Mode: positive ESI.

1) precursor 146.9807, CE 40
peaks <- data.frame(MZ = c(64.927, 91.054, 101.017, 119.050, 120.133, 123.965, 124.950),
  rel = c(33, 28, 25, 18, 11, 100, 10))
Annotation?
Likely inorganic or metal-containing ion. Estimated probability 0.80. Observed at 8.3 min.

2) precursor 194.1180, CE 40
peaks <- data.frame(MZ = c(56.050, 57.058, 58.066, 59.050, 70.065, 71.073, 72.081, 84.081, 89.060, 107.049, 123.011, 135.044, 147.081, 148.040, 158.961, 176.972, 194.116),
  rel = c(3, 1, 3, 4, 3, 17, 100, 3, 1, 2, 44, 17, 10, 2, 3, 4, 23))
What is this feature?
Fragments with one fitting formula: 72.081 C4H10N+. The spectrum may be mixed. Observed at 8.3 min.

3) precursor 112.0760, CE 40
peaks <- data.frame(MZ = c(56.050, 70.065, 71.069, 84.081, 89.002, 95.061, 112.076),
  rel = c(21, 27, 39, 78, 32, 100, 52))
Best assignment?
Composition C6H10NO+; not identified further. The spectrum may be mixed. Observed at 8.3 min.

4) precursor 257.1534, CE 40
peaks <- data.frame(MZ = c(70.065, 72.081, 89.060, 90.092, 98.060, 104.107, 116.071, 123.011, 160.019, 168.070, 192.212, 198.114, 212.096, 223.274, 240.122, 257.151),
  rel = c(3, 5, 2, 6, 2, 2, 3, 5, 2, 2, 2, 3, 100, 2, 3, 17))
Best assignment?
Neutral losses: C2H7N to 212.096. Fragments with one fitting formula: 90.092 C4H12NO+. Observed at 8.3 min.

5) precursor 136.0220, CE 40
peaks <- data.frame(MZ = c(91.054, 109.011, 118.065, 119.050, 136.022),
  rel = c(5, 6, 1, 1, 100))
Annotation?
Composition C7H6NS+; not identified further. Observed at 8.3 min.

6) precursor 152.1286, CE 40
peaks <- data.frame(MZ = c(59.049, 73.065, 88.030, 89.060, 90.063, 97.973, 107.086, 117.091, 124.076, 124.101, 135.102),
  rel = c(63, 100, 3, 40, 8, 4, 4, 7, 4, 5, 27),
  ann = c("C3H7O+ (C3H11NO2 lost)", "C4H9O+ (C2H9NO2 lost)", NA, "C4H9O2+ (C2H9NO lost)", NA, NA, NA, "C6H13O2+ (H2O + NH3 lost)", NA, NA, "C6H15O3+ (NH3 lost)"))
Identity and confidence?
[M+NH4]+ of C6H14O3; a weak lead is 2-(2-Ethoxyethoxy)ethanol, CCOCCOCCO or something close to it. Estimated probability 0.52. Observed at 8.3 min.
Possible structures for C6H14O3 [M+NH4]+ (probability): 2-(2-Ethoxyethoxy)ethanol, CCOCCOCCO, p=0.47 | something else, p=0.53

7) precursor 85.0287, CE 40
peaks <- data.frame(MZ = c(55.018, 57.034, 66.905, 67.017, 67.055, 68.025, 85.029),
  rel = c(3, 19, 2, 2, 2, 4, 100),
  ann = c("C3H3O+ (CH2O lost)", "C3H5O+ (CO lost)", NA, NA, NA, NA, "C4H5O2+ precursor"))
Best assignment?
Likely formula C4H4O2 ([M+H]+, ion C4H5O2+). This scan alone may not settle the call. Estimated probability 0.73. Observed at 8.3 min.
Possible structures for C4H4O2 [M+H]+ (probability): 2(5H)-Furanone, O=C1C=CCO1, p=0.32 | 2-oxabicyclo[1.1.1]pentan-4-one, O=C1C2CC1O2, p=0.15 | something else, p=0.53

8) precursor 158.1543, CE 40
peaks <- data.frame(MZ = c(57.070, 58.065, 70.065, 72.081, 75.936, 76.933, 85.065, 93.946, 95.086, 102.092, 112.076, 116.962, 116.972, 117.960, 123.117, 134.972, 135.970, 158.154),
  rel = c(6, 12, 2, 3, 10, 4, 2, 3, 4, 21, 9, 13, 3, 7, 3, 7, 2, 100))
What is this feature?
Best ion formula, uncertain: C9H20NO+. Observed at 8.3 min.

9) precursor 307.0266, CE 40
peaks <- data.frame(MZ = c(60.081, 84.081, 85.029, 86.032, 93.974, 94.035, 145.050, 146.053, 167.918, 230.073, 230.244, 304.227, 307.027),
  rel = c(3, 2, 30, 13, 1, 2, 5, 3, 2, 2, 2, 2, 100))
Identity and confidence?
Likely inorganic or metal-containing ion. This scan alone may not settle the call. Estimated probability 0.78. Observed at 8.3 min.

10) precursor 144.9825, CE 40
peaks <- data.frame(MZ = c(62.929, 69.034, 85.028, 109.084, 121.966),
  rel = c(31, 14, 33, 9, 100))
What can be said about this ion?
Likely inorganic or metal-containing ion. This scan alone may not settle the call. Estimated probability 0.78. Observed at 8.3 min.

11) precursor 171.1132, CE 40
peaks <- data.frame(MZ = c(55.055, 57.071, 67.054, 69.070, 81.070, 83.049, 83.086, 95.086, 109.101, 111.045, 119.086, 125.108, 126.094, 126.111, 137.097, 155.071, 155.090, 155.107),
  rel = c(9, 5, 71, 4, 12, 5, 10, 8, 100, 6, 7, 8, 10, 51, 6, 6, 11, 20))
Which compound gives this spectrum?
Composition C8H15N2O2+; not identified further. Observed at 8.3 min.

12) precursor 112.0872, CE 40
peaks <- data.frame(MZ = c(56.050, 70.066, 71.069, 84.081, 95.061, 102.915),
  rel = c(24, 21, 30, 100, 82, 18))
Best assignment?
Formula candidates: C5H10N3+ 0.95. If C5H10N3+: peaks explained: 95.061 C5H7N2+, 70.066 C4H8N+, 56.050 C3H6N+. Neutral losses: NH3 to 95.061. The spectrum may be mixed. Observed at 8.3 min.

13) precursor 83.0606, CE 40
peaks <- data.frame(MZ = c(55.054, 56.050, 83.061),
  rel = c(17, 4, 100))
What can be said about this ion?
Likely formula C4H6N2 ([M+H]+, ion C4H7N2+). Observed at 8.3 min.

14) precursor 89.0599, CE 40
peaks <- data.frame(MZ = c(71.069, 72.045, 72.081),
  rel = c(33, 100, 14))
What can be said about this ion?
Best ion formula, uncertain: C4H9O2+. Possibly formed in the source. Observed at 8.3 min.

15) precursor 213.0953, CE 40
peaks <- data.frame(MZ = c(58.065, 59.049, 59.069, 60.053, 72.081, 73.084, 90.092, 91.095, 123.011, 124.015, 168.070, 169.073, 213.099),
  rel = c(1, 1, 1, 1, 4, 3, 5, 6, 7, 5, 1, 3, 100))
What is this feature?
Fragments with one fitting formula: 90.092 C4H12NO+, 59.049 C3H7O+, 58.065 C3H8N+. The spectrum may be mixed. Observed at 8.4 min.

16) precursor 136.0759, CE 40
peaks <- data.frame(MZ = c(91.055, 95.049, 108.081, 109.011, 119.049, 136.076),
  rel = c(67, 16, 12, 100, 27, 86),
  ann = c("C7H7+ (CH3NO lost)", "C6H7O+ (C2H3N lost)", "C7H10N+ (CO lost)", NA, "C8H7O+ (NH3 lost)", "C8H10NO+ precursor"))
Annotation?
Composition C8H10NO+; not identified further. Estimated probability 1.00. The spectrum may be mixed. Observed at 8.4 min.

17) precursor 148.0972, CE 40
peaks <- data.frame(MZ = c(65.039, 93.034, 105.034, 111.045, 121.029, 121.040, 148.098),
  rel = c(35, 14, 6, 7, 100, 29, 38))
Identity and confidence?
Composition C6H14NO3+; not identified further. Much of the strong signal is not assigned to this ion. Observed at 8.3 min.

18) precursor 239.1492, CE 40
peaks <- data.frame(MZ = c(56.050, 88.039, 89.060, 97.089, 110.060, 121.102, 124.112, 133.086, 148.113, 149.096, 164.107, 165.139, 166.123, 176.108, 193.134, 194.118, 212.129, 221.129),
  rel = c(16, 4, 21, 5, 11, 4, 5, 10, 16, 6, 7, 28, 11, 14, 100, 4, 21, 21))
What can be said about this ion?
Fragments with one fitting formula: 166.123 C10H16NO+, 165.139 C10H17N2+, 164.107 C10H14NO+, 133.086 C6H13O3+, 124.112 C8H14N+, 110.060 C6H8NO+, 89.060 C4H9O2+, 56.050 C3H6N+. The spectrum may be mixed. Observed at 8.3 min.

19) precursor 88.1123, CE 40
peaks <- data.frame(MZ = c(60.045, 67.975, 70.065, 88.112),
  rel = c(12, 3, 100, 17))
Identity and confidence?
Composition C5H14N+; not identified further. The spectrum may be mixed. Observed at 8.3 min.

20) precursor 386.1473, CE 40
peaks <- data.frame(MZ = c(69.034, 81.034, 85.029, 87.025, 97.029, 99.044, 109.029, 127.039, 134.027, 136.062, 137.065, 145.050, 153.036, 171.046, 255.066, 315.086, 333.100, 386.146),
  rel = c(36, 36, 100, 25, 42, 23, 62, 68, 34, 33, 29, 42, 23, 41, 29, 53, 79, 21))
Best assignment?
Fragments with one fitting formula: 145.050 C6H9O4+, 136.062 C5H6N5+, 127.039 C6H7O3+, 109.029 C6H5O2+, 99.044 C5H7O2+, 97.029 C5H5O2+, 85.029 C4H5O2+, 81.034 C5H5O+, 69.034 C4H5O+. Observed at 8.3 min.

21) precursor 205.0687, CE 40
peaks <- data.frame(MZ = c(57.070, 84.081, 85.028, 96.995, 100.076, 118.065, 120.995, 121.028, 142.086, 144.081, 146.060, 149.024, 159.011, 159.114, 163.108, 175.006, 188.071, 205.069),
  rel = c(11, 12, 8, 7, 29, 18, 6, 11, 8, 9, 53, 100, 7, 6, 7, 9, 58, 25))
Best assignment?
Fragments with one fitting formula: 144.081 C10H10N+, 100.076 C5H10NO+, 84.081 C5H10N+. The spectrum may be mixed. Observed at 8.4 min.

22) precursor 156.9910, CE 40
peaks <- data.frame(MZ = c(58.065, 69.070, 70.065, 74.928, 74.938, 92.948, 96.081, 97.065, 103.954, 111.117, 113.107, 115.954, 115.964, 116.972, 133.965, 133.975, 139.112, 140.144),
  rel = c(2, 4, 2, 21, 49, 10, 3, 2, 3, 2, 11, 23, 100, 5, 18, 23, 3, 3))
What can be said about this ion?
Likely inorganic or metal-containing ion. Estimated probability 0.80. Observed at 8.4 min.

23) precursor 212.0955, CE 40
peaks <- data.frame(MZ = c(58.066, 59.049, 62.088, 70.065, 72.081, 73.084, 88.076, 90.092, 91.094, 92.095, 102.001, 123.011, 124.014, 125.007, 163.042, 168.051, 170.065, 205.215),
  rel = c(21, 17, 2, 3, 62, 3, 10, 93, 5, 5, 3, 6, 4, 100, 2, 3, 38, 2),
  ann = c("C3H8N+", "C3H7O+", NA, NA, "C4H10N+", NA, "C4H10NO+", "C4H12NO+", NA, NA, NA, "C3H7O3S+ (C4H11NO lost)", NA, NA, NA, NA, NA, NA))
Annotation?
Likely formula C7H17NO4S ([M+H]+, ion C7H18NO4S+). Estimated probability 0.74. Observed at 8.3 min.
Possible structures for C7H17NO4S [M+H]+ (probability): C[N+](C)(CCO)CCCS(=O)(=O)[O-], p=0.34 | CCN(CCO)CCCS(=O)(=O)O (in silico), p=0.04 | something else, p=0.62

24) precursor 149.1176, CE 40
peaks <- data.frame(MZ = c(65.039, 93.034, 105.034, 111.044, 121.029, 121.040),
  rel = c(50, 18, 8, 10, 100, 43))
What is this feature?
Best ion formula, uncertain: C7H17O3+. The spectrum may be mixed. Observed at 8.3 min.

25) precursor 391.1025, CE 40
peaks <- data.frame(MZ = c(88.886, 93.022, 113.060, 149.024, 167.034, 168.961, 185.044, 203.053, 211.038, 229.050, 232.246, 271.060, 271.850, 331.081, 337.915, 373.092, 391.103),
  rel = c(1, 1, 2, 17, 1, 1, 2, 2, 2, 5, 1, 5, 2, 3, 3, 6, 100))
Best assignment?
Formula candidates: C13H20N4O8P+ 0.84. The first would be C13H19N4O8P as [M+H]+. If C13H20N4O8P+: fragment formulas: 373.092 C13H18N4O7P+, 331.081 C11H16N4O6P+, 271.060 C9H12N4O4P+, 229.050 C7H10N4O3P+, 149.024 C8H5O3+, 113.060 C6H9O2+. Neutral losses: H2O to 373.092, C2H4O2 to 331.081, C6H10O5 to 229.050, C6H12O6 to 211.038. Observed at 8.3 min.

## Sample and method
Instrument: Thermo Q Exactive HF-X Orbitrap
This injection: method: positive ion data-dependent MS/MS; run type: pooled QC; material: Blood (serum); chromatography: HILIC; SeQuant ZIC- pHILIC (150 x 2.1mm,5um)
Title: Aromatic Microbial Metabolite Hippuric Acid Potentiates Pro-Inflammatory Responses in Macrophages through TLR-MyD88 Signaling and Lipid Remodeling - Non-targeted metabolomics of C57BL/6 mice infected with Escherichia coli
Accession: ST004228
